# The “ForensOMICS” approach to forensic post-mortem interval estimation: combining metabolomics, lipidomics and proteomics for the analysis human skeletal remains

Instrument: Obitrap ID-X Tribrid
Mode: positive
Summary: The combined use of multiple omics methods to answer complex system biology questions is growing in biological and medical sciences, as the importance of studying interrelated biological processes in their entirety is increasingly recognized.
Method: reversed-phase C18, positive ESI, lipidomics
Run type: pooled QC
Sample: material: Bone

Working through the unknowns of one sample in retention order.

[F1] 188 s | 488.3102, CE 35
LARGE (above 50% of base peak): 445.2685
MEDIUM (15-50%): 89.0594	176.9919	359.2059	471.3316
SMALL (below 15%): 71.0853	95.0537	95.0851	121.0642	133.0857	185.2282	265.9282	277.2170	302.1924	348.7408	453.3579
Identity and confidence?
A weak lead: LPE O-18:1, C23H48NO6P, [M+Na]+.
Annotated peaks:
- 445.2685 = C21H43NaO6P+ (loss of C2H5N)
- 176.9919 = C3H7NaO5P+
- 121.0642 = C8H9O+
- 95.0851 = C7H11+
- 71.0853 = C5H11+

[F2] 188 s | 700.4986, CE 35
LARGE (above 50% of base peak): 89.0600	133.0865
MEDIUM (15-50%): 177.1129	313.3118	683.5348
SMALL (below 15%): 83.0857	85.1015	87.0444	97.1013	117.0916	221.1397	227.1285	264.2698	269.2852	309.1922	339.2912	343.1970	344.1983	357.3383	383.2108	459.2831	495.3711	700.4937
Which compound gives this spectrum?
By mass alone: 97.1013 C7H13+, 89.0600 C4H9O2+, 85.1015 C6H13+, 83.0857 C6H11+. Often a marker: 89.0600 (polyethylene glycol unit); isomers are possible. The spectrum may be mixed.

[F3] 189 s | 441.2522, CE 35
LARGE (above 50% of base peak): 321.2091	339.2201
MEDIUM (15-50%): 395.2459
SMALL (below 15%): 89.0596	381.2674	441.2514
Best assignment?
Tentative formulas, best first: C21H37N4O4S+, score 0.67. Top candidate: [M+H]+ of C21H36N4O4S. Assuming C21H37N4O4S+: fragment formulas: 395.2459 C20H35N4O2S+, 339.2201 C17H31N4OS+. Losses from the precursor: CH2O2 to 395.2459.
